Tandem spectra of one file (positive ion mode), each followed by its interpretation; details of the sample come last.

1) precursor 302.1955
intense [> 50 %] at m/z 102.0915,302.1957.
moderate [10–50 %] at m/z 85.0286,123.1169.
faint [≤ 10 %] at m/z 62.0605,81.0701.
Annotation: [M+H]+ of C15H27NO5; best candidate, uncertain: CC1(C)CC(OC(=O)CCC(=O)O)CC(C)(C)N1CCO. Confidence 0.64. Retention time: 1.1 min.
Peak formulas, by exact mass: 62.0605: C2H8NO+; 81.0701: C6H9+; 85.0286: C4H5O2+; 102.0915: C5H12NO+; 123.1169: C9H15+; 302.1957: C15H28NO5+ precursor
Candidates for C15H27NO5 [M+H]+, with the chance of each: CC1(C)CC(OC(=O)CCC(=O)O)CC(C)(C)N1CCO, p=64%; CC1(C)CC(O)CC(C)(C)N1CCOC(=O)CCC(=O)O, p=5%; CCON1C(C)(C)CC(OC(=O)CCC(=O)O)CC1(C)C, p=4%; CC(O)N1C(C)(C)CC(OC(=O)CCC(=O)O)CC1(C)C, p=3%; not listed, p=24%

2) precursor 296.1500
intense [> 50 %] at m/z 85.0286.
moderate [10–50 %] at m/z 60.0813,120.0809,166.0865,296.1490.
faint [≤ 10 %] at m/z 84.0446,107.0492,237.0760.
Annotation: Ion C15H22NO5+, likely [M+H]+ of C15H21NO5; structure open. Confidence 0.76. Retention time: 1.5 min.
Peak formulas, by exact mass: 60.0813: C3H10N+; 84.0446: C4H6NO+; 85.0286: C4H5O2+; 107.0492: C7H7O+; 120.0809: C8H10N+; 166.0865: C9H12NO2+; 237.0760: C12H13O5+ (loss of C3H9N); 296.1490: C15H22NO5+ precursor
Candidates for C15H21NO5 [M+H]+, with the chance of each: 4-hydroxyphenylacetoylcarnitine, C[N+](C)(C)CC(CC(=O)[O-])OC(=O)Cc1ccc(O)cc1, p=25%; C[N+](C)(C)CC(CC(=O)[O-])OC(=O)Cc1cccc(O)c1 (in silico), p=3%; not listed, p=72%

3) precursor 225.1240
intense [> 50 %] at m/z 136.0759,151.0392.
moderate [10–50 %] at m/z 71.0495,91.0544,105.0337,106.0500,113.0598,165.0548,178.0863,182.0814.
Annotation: Ion C11H17N2O3+, likely [M+H]+ of C11H16N2O3; structure open. A better scan would help confirm this. Confidence 0.72. Retention time: 1.4 min.
Peak formulas, by exact mass: 71.0495: C4H7O+; 91.0544: C7H7+; 105.0337: C7H5O+; 106.0500: C3H8NO3+; 113.0598: C6H9O2+; 136.0759: C8H10NO+ (loss of C3H7NO2); 151.0392: C8H7O3+ (loss of C3H10N2); 165.0548: C9H9O3+ (loss of C2H8N2); 178.0863: C10H12NO2+ (loss of CH5NO); 182.0814: C9H12NO3+ (loss of C2H5N)

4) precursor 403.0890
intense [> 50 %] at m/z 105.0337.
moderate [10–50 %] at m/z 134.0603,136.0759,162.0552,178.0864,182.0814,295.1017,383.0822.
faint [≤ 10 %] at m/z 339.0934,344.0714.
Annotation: Precursor loses HF to 383.0822. By mass alone: 136.0759 C8H10NO+. Commonly read as 136.0759 (tyrosine immonium), though other structures fit. Formula: undetermined. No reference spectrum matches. Retention time: 1.3 min.

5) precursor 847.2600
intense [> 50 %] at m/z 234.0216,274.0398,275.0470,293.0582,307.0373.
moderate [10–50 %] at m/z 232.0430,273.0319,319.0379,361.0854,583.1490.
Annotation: [2M+Na]+ of C15H20N6O8; best candidate, uncertain: N6-Threonylcarbamoyladenosine, CC(O)C(NC(=O)Nc1ncnc2c1ncn2C1OC(CO)C(O)C1O)C(=O)O. Another ion of the same compound would help confirm this. Confidence 0.55. Retention time: 1.5 min.

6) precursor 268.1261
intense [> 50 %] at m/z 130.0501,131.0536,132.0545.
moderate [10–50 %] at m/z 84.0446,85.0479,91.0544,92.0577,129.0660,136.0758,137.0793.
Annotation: By mass alone: 130.0501 C5H8NO3+, 129.0660 C5H9N2O2+, 84.0446 C4H6NO+. Commonly read as 84.0446 (glutamate or glutamine fragment), though other structures fit. Formula: undetermined. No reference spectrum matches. Retention time: 1.5 min.

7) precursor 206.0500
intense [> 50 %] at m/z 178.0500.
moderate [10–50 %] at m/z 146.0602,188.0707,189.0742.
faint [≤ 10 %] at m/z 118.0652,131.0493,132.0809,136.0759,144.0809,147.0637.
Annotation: Probably not a sample metabolite as such: calcium adduct ion, CaC6H15N2OCl+. Confidence 0.60. Retention time: 1.4 min.

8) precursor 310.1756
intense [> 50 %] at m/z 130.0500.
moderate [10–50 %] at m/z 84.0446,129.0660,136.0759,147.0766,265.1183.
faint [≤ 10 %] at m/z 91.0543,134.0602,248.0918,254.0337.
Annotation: Ion formula probably C15H24N3O4+. Class: Carboxylic acids and derivatives. Confidence 0.89. Retention time: 1.4 min.
Peak formulas, by exact mass: 84.0446: C4H6NO+; 91.0543: C7H7+; 129.0660: C5H9N2O2+; 130.0500: C5H8NO3+; 134.0602: C8H8NO+; 136.0759: C8H10NO+; 147.0766: C5H11N2O3+; 265.1183: C13H17N2O4+ (loss of C2H7N)

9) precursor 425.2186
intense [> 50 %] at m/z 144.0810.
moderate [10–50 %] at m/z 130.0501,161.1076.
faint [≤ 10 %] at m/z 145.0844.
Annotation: Tentative formulas, best first: C23H29N4O4+ (100% of fragment height). The first would be C23H28N4O4 as [M+H]+. Under C23H29N4O4+: assigned ions: 161.1076 C10H13N2+, 144.0810 C10H10N+, 130.0501 C5H8NO3+. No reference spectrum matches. Retention time: 1.7 min.

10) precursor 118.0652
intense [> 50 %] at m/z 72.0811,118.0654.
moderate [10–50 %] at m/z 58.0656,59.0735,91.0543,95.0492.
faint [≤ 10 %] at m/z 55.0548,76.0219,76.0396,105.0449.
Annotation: Composition C8H8N+; not identified further. Retention time: 1.1 min.

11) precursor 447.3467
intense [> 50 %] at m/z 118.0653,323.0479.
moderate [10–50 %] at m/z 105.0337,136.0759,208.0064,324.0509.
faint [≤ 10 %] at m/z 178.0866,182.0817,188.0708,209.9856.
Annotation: By mass alone: 136.0759 C8H10NO+, 118.0653 C8H8N+. Formula: undetermined. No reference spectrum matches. Retention time: 1.3 min.

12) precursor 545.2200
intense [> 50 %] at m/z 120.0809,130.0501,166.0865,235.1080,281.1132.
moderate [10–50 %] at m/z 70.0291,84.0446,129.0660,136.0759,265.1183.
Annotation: By mass alone: 136.0759 C8H10NO+, 130.0501 C5H8NO3+, 129.0660 C5H9N2O2+, 120.0809 C8H10N+, 84.0446 C4H6NO+, 70.0291 C3H4NO+. Commonly read as 120.0809 (phenylalanine immonium), though other structures fit. Formula: undetermined. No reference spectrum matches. Retention time: 1.5 min.

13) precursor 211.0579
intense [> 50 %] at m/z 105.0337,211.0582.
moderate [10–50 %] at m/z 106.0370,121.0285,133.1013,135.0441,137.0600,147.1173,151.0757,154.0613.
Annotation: By mass alone: 154.0613 C6H8N3O2+. Formula: undetermined. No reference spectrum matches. Retention time: 1.2 min.

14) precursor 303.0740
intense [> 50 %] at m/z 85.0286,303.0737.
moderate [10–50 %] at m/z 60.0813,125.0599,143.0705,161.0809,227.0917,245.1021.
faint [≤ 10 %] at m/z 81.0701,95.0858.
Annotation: [M+K]+ of C13H16N2O4, probably Phenylacetylglutamine, NC(=O)CCC(NC(=O)Cc1ccccc1)C(=O)O. Another ion of the same compound would help confirm this. Confidence 0.75. Retention time: 1.5 min.
Peak formulas, by exact mass: 60.0813: C3H10N+; 81.0701: C6H9+; 85.0286: C4H5O2+; 95.0858: C7H11+; 125.0599: C7H9O2+; 143.0705: C7H11O3+; 161.0809: C7H13O4+; 303.0737: C13H16KN2O4+ precursor

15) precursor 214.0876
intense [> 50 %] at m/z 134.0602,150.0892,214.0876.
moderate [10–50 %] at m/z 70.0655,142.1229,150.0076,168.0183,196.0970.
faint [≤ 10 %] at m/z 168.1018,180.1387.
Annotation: Ion formula probably C8H17NNaO2S+. Another ion of the same compound would help confirm this. Retention time: 1.1 min.

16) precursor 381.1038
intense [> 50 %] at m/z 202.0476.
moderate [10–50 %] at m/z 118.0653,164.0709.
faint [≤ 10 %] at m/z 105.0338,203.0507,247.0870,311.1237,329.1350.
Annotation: Ion formula probably C18H18N2NaO6+. Confidence 0.87. Retention time: 1.3 min.
Peak formulas, by exact mass: 105.0338: C7H5O+; 118.0653: C8H8N+; 164.0709: C9H10NO2+; 202.0476: C9H9NNaO3+; 247.0870: C16H11N2O+

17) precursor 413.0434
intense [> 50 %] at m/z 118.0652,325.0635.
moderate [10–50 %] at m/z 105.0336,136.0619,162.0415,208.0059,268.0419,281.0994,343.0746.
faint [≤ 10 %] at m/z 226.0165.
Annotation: Probably not a sample metabolite as such: iron adduct ion, FeC18H17N2O6+. Confidence 0.65. Retention time: 1.3 min.

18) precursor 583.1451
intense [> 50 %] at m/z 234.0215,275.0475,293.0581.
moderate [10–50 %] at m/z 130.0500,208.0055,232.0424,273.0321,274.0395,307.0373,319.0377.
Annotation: By mass alone: 130.0500 C5H8NO3+. Formula: undetermined. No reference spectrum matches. Retention time: 1.7 min.

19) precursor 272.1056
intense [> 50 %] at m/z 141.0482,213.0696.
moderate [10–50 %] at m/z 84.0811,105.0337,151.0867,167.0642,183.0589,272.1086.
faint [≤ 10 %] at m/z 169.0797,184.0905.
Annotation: By mass alone: 151.0867 C8H11N2O+, 84.0811 C5H10N+. Tentative formulas, best first: C11H18N3O3S+ (94% of fragment height). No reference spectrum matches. Retention time: 1.3 min.

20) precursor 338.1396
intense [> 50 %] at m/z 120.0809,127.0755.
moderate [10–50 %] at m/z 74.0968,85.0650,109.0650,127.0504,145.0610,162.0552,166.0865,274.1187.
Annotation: By mass alone: 145.0610 C5H9N2O3+, 127.0755 C7H11O2+, 127.0504 C5H7N2O2+, 120.0809 C8H10N+, 109.0650 C7H9O+, 85.0650 C5H9O+, 74.0968 C4H12N+. Commonly read as 120.0809 (phenylalanine immonium), though other structures fit. Formula: undetermined. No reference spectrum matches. Retention time: 1.4 min.

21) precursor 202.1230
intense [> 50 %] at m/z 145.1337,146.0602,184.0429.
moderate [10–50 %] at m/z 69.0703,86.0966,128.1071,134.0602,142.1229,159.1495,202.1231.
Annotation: Ion C13H16NO+, likely [M+H]+ of C13H15NO; structure open. Retention time: 1.2 min.

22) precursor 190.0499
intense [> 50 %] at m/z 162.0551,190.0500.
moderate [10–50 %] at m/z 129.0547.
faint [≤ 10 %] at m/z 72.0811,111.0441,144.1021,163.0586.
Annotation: Ion C10H8NO3+, likely [M+H]+ of C10H7NO3; structure open. Confidence 0.84. Retention time: 1.1 min.
Peak formulas, by exact mass: 162.0551: C9H8NO2+ (loss of CO); 190.0500: C10H8NO3+ precursor
Candidates for C10H7NO3 [M+H]+, with the chance of each: Kynurenic acid, O=C(O)c1cc(=O)c2ccccc2[nH]1, p=34%; 8-hydroxy-2-quinolinecarboxylic acid, O=C(O)c1ccc2cccc(O)c2n1, p=4%; not listed, p=62%

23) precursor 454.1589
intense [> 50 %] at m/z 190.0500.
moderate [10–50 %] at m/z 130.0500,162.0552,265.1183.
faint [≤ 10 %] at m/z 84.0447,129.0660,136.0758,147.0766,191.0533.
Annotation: By mass alone: 147.0766 C5H11N2O3+, 136.0758 C8H10NO+, 130.0500 C5H8NO3+, 129.0660 C5H9N2O2+. Tentative formulas, best first: C21H25N3NaO7+ (94% of fragment height). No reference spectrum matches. Retention time: 1.5 min.

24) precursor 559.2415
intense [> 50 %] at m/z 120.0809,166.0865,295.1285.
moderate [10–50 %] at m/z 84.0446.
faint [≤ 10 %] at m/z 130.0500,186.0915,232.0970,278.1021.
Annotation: By mass alone: 130.0500 C5H8NO3+, 120.0809 C8H10N+, 84.0446 C4H6NO+. Commonly read as 120.0809 (phenylalanine immonium), though other structures fit. Tentative formulas, best first: C30H36N2NaO7+ (94% of fragment height). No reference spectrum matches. Retention time: 1.6 min.

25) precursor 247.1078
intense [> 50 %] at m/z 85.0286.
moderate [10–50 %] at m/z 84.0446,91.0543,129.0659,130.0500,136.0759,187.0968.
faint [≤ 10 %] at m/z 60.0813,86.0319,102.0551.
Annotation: [M+H-H2O]+ of C13H16N2O4, probably Phenylacetylglutamine, NC(=O)CCC(NC(=O)Cc1ccccc1)C(=O)O. Class: Carboxylic acids and derivatives. Confidence 0.88. Retention time: 1.4 min.
Peak formulas, by exact mass: 60.0813: C3H10N+; 84.0446: C4H6NO+; 85.0286: C4H5O2+; 91.0543: C7H7+ benzyl/tropylium; 102.0551: C4H8NO2+; 129.0659: C5H9N2O2+; 130.0500: C5H8NO3+; 136.0759: C8H10NO+
Candidates, with the chance of each: Phenylacetylglutamine, NC(=O)CCC(NC(=O)Cc1ccccc1)C(=O)O as [M+H-H2O]+, p=88%; Antineoplaston A10, O=C1CCC(NC(=O)Cc2ccccc2)C(=O)N1 as [M+H]+, p=7%; not listed, p=5%

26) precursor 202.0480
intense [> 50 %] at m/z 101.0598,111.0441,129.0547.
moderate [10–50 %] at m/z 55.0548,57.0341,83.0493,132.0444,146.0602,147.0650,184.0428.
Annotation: Ion formula probably C9H9NNaO3+. Another ion of the same compound would help confirm this. Retention time: 1.1 min.

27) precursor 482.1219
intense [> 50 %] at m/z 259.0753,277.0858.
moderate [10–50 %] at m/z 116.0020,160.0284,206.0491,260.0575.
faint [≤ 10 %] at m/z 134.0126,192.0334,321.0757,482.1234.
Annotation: Tentative formulas, best first: C21H25NO10P+ (95% of fragment height). Under C21H25NO10P+: assigned ions: 321.0757 C19H13O5+, 277.0858 C18H13O3+, 259.0753 C18H11O2+. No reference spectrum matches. Retention time: 1.4 min.

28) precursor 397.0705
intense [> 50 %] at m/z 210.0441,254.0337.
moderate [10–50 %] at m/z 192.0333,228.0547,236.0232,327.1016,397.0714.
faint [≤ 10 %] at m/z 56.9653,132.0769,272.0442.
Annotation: Tentative formulas, best first: C16H17N2O8S+ (79% of fragment height). The first would be C16H16N2O8S as [M+H]+. Under C16H17N2O8S+: fragment formulas: 254.0337 C7H12NO7S+, 236.0232 C7H10NO6S+, 210.0441 C6H12NO5S+, 192.0333 C6H10NO4S+. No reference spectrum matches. Retention time: 1.4 min.

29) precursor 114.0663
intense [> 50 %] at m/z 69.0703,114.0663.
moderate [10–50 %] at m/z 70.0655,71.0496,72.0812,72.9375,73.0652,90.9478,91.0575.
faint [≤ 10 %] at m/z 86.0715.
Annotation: Ion formula probably C4H8N3O+. A better scan would help confirm this. Retention time: 1.3 min.

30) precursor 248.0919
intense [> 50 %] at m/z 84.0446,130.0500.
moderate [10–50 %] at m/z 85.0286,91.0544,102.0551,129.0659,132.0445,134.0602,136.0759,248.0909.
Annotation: Tentatively N-Phenylacetylglutamic acid, O=C(O)CCC(NC(=O)Cc1ccccc1)C(=O)O or a related isomer (C13H15NO5, [M+H-H2O]+). Class: Carboxylic acids and derivatives. Confidence 0.61. Retention time: 1.4 min.
Peak formulas, by exact mass: 84.0446: C4H6NO+; 85.0286: C4H5O2+; 91.0544: C7H7+; 102.0551: C4H8NO2+; 130.0500: C5H8NO3+; 132.0445: C8H6NO+; 134.0602: C8H8NO+; 136.0759: C8H10NO+; 248.0909: C13H14NO4+ precursor
Candidates for C13H15NO5 [M+H-H2O]+, with the chance of each: N-Phenylacetylglutamic acid, O=C(O)CCC(NC(=O)Cc1ccccc1)C(=O)O, p=44%; not listed, p=56%

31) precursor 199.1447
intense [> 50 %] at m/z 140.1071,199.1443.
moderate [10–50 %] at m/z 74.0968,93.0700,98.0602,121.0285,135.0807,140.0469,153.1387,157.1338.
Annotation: Ion C10H19N2O2+, likely [M+H]+ of C10H18N2O2; structure open. Confidence 0.83. Retention time: 1.1 min.
Peak formulas, by exact mass: 74.0968: C4H12N+; 93.0700: C7H9+; 98.0602: C5H8NO+; 135.0807: C9H11O+ (loss of CH8N2O); 140.1071: C8H14NO+ (loss of C2H5NO); 153.1387: C9H17N2+ (loss of CH2O2); 157.1338: C8H17N2O+ (loss of C2H2O); 199.1443: C10H19N2O2+ precursor

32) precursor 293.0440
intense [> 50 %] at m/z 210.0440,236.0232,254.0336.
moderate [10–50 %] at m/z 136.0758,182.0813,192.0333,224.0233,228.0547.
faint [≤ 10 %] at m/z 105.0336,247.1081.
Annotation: Probably not a sample metabolite as such: calcium adduct ion, CaC11H13N2O5+. Confidence 0.75. Retention time: 1.3 min.

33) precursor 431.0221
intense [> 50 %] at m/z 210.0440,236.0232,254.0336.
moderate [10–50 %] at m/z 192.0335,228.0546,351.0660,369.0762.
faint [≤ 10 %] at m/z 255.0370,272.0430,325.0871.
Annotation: Precursor loses SO3 to 351.0660. Tentative formulas, best first: C15H15N2O9S2+ (83% of fragment height). The first would be C15H14N2O9S2 as [M+H]+. Under C15H15N2O9S2+: fragment formulas: 351.0660 C15H15N2O6S+, 236.0232 C7H10NO6S+, 192.0335 C6H10NO4S+. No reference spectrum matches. Retention time: 1.2 min.

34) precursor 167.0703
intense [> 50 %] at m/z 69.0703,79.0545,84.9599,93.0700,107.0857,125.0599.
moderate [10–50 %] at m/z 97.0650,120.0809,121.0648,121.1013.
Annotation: Precursor loses C2H2O to 125.0599, CH2O2 to 121.0648, C2H2O3 to 93.0700. By mass alone: 125.0599 C7H9O2+, 121.0648 C8H9O+, 107.0857 C8H11+, 97.0650 C6H9O+, 93.0700 C7H9+, 79.0545 C6H7+, 69.0703 C5H9+. Formula: undetermined. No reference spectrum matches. Retention time: 1.4 min.

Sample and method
Organism or sample type: Homo sapiens
Mass spectrometer: Q Exactive
Material: urine
Extract: methanol
Clinical group: healthy
Method: C18 positive ESI, Q Exactive
Project: Amerindians UrbanizationGradient
